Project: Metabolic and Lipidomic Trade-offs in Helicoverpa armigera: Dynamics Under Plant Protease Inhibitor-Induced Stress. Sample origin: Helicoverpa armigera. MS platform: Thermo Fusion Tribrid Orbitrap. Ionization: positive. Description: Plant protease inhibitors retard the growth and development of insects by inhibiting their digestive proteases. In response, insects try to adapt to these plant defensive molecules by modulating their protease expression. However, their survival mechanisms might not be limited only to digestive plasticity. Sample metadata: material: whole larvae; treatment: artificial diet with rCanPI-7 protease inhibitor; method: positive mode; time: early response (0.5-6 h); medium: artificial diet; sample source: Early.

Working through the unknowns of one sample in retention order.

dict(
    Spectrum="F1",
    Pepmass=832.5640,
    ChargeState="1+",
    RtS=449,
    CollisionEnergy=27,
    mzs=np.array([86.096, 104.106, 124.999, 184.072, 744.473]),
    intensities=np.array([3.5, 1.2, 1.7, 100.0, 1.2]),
    ann=["", "", "", "C5H15NO4P+", ""]
)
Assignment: Tentative composition C44H83NO11P+. Likely class: Glycerophospholipids. Confidence 0.72.

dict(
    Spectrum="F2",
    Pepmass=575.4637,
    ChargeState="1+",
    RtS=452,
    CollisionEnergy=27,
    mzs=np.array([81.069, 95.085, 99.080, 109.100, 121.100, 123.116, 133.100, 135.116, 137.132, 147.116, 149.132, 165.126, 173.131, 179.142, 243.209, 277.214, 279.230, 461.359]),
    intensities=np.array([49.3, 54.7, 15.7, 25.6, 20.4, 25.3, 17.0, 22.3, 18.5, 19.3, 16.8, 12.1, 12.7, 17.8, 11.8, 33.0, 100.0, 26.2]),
    ann=["C6H9+", "C7H11+", "C6H11O+", "C8H13+", "C9H13+", "C9H15+", "C10H13+", "C10H15+", "C10H17+", "C11H15+", "C11H17+", "C11H17O+", "C13H17+", "C12H19O+", "C18H27+", "C18H29O2+", "C18H31O2+", "C29H49O4+"]
)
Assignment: Tentative composition C36H63O5+. Confidence 0.69.

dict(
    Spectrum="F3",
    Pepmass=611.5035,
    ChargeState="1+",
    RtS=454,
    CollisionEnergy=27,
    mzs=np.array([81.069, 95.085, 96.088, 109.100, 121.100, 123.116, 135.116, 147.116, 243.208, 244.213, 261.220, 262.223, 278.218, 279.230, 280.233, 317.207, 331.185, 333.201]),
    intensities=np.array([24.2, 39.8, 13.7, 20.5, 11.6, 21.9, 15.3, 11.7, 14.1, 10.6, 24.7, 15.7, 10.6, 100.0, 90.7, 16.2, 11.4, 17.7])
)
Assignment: Tentative composition C36H68NO6+. The selected precursor is its M+1 isotope peak. Confidence 0.71.

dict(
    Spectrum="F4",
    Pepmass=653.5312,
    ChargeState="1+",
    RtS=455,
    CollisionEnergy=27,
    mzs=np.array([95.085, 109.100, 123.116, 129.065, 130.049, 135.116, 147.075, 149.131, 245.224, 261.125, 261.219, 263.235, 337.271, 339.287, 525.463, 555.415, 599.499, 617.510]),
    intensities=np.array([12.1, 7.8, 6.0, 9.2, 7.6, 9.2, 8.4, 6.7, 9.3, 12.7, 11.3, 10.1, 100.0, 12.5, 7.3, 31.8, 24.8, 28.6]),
    ann=["C7H11+", "C8H13+", "C9H15+", "", "", "C10H15+", "", "C11H17+", "C18H29+", "", "C18H29O+", "C18H31O+", "C21H37O3+", "C21H39O3+", "C36H61O2+", "", "C39H67O4+ (loss of 3 H2O)", "C39H69O5+ (loss of 2 H2O)"]
)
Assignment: Tentative composition C39H73O7+.

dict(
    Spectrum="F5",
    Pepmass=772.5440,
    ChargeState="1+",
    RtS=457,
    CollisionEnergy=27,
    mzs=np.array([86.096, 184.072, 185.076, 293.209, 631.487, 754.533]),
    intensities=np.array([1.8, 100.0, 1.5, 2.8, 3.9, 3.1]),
    ann=["", "C5H15NO4P+", "", "", "", ""]
)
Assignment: Probably PC 34:3;O, C42H78NO9P, as [M+H]+. Confidence 0.81.

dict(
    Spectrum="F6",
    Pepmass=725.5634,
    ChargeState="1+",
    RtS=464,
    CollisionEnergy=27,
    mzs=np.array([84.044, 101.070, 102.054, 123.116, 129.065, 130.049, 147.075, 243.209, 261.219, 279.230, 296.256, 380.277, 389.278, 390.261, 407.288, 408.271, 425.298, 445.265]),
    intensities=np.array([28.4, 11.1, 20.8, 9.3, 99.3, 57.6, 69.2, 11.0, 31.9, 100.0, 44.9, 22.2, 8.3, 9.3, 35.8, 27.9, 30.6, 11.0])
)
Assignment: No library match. Formula candidates: C41H77N2O8+ (score 0.08, explains 100%). By mass alone: 130.049 C5H8NO3+, 123.116 C9H15+, 102.054 C4H8NO2+, 101.070 C4H9N2O+, 84.044 C4H6NO+. Often a marker: 84.044 (glutamate or glutamine fragment); isomers are possible.

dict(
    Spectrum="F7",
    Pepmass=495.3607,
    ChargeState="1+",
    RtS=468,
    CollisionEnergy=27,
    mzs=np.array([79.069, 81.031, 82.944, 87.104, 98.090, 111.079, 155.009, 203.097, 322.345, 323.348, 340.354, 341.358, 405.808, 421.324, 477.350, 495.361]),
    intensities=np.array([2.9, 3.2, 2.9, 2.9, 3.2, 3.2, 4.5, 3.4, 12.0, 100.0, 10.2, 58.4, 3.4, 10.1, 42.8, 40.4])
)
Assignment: Tentative composition C25H53NO6P+. The selected precursor is its M+1 isotope peak.

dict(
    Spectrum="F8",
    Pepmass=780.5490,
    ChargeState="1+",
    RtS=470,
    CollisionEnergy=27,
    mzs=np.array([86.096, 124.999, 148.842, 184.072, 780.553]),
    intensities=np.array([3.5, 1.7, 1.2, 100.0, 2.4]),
    ann=["", "", "", "C5H15NO4P+", "C44H79NO8P+ (precursor)"]
)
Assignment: Probably PC 36:5, C44H78NO8P, as [M+H]+. A better scan would help confirm this. Confidence 0.74.

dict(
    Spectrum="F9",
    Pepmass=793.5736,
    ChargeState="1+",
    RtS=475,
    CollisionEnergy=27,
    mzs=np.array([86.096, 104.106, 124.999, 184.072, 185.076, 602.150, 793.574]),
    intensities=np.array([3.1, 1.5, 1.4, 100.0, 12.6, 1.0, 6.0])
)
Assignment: Tentatively the lipid PC 34:1;O2 (C42H82NO10P, [M+H]+). The selected precursor is its M+1 isotope peak. Confidence 0.70.

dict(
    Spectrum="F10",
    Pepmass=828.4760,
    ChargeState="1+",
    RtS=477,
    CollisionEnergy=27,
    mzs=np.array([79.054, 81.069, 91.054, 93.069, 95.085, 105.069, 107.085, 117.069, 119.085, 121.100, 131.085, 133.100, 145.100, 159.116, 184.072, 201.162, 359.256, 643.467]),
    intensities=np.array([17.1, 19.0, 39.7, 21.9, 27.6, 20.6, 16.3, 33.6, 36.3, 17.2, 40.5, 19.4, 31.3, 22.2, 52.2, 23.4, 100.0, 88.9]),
    ann=["C6H7+", "C6H9+", "C7H7+", "C7H9+", "C7H11+", "C8H9+", "C8H11+", "C9H9+", "C9H11+", "C9H13+", "C10H11+", "C10H13+", "C11H13+", "C12H15+", "C5H15NO4P+", "C15H21+", "C23H35O3+", ""]
)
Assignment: Probably PS 40:10, C46H70NO10P, as [M+H]+. Confidence 0.71.

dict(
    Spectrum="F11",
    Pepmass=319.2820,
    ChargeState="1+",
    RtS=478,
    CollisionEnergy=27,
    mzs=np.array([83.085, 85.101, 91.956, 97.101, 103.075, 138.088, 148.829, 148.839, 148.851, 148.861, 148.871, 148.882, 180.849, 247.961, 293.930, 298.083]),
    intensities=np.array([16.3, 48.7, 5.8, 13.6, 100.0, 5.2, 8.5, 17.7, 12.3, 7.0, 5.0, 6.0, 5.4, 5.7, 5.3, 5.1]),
    ann=["C6H11+", "C6H13+", "", "C7H13+", "C5H11O2+", "", "", "", "", "", "", "", "", "", "", ""]
)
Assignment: Tentative composition C18H39O4+. Confidence 0.66.

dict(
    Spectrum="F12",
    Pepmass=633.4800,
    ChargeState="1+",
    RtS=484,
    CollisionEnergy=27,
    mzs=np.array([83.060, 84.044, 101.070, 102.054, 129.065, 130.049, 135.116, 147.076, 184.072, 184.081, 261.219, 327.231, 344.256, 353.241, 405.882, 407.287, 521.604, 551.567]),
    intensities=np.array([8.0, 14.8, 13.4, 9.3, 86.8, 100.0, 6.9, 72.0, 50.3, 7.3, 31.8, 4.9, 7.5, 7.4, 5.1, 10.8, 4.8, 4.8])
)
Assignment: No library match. No formula scored well. By mass alone: 135.116 C10H15+, 130.049 C5H8NO3+, 102.054 C4H8NO2+, 101.070 C4H9N2O+, 84.044 C4H6NO+, 83.060 C4H7N2+.

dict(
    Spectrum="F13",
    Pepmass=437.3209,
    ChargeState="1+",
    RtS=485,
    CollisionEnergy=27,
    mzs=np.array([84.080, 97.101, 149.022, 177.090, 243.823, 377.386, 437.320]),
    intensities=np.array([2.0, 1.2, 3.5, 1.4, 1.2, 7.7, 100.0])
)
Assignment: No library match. No formula scored well. By mass alone: 97.101 C7H13+, 84.080 C5H10N+. Often a marker: 84.080 (lysine or pipecolate immonium); isomers are possible.

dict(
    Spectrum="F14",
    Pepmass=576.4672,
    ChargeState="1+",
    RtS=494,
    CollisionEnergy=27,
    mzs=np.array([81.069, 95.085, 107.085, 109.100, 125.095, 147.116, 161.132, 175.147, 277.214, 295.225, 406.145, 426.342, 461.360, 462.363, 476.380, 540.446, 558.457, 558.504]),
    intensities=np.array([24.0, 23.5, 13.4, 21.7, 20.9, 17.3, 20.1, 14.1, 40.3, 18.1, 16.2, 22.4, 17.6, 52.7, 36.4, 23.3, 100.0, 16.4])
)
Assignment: Tentative composition C36H63O5+. The selected precursor is its M+1 isotope peak. Confidence 0.74.

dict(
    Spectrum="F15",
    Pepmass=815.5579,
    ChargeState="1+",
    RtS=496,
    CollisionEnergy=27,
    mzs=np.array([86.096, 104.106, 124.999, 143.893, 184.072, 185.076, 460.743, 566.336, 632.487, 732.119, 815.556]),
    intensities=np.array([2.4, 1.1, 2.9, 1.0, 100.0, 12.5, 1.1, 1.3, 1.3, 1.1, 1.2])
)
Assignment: Tentative composition C44H81NO10P+. The selected precursor is its M+1 isotope peak. Confidence 0.73.

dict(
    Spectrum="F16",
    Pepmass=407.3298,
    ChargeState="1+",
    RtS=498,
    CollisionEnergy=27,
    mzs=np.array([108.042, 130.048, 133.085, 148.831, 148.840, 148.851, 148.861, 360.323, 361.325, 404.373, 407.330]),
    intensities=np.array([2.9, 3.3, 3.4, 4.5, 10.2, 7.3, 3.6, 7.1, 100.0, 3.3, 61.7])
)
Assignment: Tentative composition C23H45NNaO3+. The selected precursor is its M+1 isotope peak.

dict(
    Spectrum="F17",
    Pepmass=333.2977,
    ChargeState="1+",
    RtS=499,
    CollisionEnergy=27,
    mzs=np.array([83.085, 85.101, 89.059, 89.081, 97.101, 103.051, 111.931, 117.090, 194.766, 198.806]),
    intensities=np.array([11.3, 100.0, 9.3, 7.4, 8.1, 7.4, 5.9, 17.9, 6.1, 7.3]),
    ann=["C6H11+", "C6H13+", "", "", "C7H13+", "", "", "C6H13O2+", "", ""]
)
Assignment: Tentatively 2-[2-(2-tridecoxyethoxy)ethoxy]ethanol, CCCCCCCCCCCCCOCCOCCOCCO or a related isomer (C19H40O4, [M+H]+). Confidence 0.50.
Candidates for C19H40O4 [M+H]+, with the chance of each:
1-[1-(1-decoxypropan-2-yloxy)propan-2-yloxy]propan-2-ol, CCCCCCCCCCOCC(C)OCC(C)OCC(C)O (26%)
2-[2-(2-tridecoxyethoxy)ethoxy]ethanol, CCCCCCCCCCCCCOCCOCCOCCO (11%)
CC(CO)OCC(C)OCC(C)OC(C)(C)C(C)CC(C)(C)C (3%)
other (60%)

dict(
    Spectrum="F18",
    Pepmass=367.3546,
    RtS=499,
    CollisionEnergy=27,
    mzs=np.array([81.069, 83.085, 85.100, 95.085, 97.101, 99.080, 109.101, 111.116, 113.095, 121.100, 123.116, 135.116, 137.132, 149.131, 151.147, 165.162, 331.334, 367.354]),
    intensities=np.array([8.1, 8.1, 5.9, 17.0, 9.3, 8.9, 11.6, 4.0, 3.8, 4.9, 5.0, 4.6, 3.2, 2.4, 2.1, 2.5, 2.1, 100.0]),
    ann=["C6H9+", "C6H11+", "C6H13+", "C7H11+", "C7H13+", "C6H11O+", "C8H13+", "C8H15+", "C7H13O+", "C9H13+", "C9H15+", "C10H15+", "C10H17+", "C11H17+", "C11H19+", "C12H21+", "C24H43+ (loss of 2 H2O)", "C24H47O2+ (precursor)"]
)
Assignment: C24H47O2+; most likely C24H46O2 as [M+H]+. No structure assigned. Confidence 0.85.

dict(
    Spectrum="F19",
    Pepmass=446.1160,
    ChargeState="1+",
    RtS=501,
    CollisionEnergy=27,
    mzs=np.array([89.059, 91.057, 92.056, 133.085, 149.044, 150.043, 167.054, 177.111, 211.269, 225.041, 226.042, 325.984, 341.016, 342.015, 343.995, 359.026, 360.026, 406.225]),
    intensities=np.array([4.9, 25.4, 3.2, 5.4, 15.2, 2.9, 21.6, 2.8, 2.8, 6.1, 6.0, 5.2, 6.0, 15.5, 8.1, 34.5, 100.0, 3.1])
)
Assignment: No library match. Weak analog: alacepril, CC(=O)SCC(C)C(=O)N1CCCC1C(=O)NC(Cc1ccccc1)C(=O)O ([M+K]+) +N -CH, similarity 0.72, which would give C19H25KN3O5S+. No formula scored well.

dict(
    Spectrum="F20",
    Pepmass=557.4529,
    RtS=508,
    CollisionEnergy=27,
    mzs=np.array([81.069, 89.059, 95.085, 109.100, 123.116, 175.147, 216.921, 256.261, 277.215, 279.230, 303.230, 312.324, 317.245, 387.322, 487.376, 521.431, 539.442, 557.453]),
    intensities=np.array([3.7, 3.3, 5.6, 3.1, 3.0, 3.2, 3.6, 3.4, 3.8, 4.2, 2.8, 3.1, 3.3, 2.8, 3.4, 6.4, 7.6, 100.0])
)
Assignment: The ion at 279.230 would be the monomer if this is a proton-bound dimer. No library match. No formula scored well. Neutral losses: H2O to 539.442, 2 H2O to 521.431. By mass alone: 123.116 C9H15+, 109.100 C8H13+, 95.085 C7H11+, 89.059 C4H9O2+, 81.069 C6H9+. Often a marker: 89.059 (polyethylene glycol unit); isomers are possible.

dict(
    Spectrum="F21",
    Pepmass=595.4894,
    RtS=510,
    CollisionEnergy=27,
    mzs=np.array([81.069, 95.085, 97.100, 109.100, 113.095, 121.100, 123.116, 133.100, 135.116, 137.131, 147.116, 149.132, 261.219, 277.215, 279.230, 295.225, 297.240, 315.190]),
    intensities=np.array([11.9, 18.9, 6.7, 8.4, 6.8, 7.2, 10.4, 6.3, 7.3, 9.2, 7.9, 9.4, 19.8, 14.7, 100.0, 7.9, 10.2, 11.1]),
    ann=["C6H9+", "C7H11+", "C7H13+", "C8H13+", "C7H13O+", "C9H13+", "C9H15+", "C10H13+", "C10H15+", "C10H17+", "C11H15+", "C11H17+", "C18H29O+", "C18H29O2+", "C18H31O2+", "C18H31O3+", "C18H33O3+", ""]
)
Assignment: Tentative composition C36H67O6+. Confidence 0.76.

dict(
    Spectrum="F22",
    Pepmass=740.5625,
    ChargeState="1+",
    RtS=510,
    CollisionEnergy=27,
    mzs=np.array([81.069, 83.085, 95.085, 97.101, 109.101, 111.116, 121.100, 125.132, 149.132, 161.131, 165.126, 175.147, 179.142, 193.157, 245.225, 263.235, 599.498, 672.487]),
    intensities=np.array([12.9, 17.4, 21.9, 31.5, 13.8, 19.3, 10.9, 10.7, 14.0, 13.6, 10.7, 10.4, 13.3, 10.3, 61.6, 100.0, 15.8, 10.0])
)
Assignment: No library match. Formula candidates: C42H79NO7P+ (score 0.37, explains 100%); C42H78NO9+ (score 0.10, explains 100%). By mass alone: 161.131 C12H17+, 149.132 C11H17+, 125.132 C9H17+, 121.100 C9H13+, 111.116 C8H15+, 109.101 C8H13+, 97.101 C7H13+, 95.085 C7H11+, 83.085 C6H11+, 81.069 C6H9+.

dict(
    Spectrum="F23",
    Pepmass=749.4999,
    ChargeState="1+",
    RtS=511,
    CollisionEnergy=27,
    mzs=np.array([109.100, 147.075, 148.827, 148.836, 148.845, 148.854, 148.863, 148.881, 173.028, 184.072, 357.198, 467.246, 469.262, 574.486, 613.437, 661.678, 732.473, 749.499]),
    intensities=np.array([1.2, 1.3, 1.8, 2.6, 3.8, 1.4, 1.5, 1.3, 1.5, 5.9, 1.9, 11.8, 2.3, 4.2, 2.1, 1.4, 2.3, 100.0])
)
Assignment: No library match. Formula candidates: C38H70N4NaO9+ (score 0.09, explains 61%). Neutral losses: NH3 to 732.473.

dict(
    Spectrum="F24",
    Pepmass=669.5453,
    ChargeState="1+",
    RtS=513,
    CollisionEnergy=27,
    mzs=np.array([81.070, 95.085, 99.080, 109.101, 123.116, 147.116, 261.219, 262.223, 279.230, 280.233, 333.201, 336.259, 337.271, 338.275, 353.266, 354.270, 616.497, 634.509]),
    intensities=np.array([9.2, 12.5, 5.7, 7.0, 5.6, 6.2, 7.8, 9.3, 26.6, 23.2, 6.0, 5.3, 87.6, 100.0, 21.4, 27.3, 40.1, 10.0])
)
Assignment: Ion formula C39H74NO7+; adduct and structure open. The selected precursor is its M+1 isotope peak. Confidence 0.90.

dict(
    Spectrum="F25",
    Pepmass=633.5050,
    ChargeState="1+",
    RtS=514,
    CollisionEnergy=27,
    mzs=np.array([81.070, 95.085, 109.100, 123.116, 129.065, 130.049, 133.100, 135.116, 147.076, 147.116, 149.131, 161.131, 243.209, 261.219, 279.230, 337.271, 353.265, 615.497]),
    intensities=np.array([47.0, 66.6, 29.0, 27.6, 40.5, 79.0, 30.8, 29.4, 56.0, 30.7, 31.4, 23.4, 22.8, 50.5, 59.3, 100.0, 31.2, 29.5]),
    ann=["C6H9+", "C7H11+", "C8H13+", "C9H15+", "", "", "C10H13+", "C10H15+", "", "C11H15+", "C11H17+", "C12H17+", "C18H27+", "C18H29O+", "C18H31O2+", "C21H37O3+", "C21H37O4+", "C39H67O5+ (loss of H2O)"]
)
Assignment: Tentatively CCCCCC=CCC=CCCCCCCCC(=O)OCC(COO)OC(=O)CCCCCCCC=CCC=CCCCCC or a related isomer (C39H68O6, [M+H]+). Likely class: Glycerolipids. Confidence 0.51.
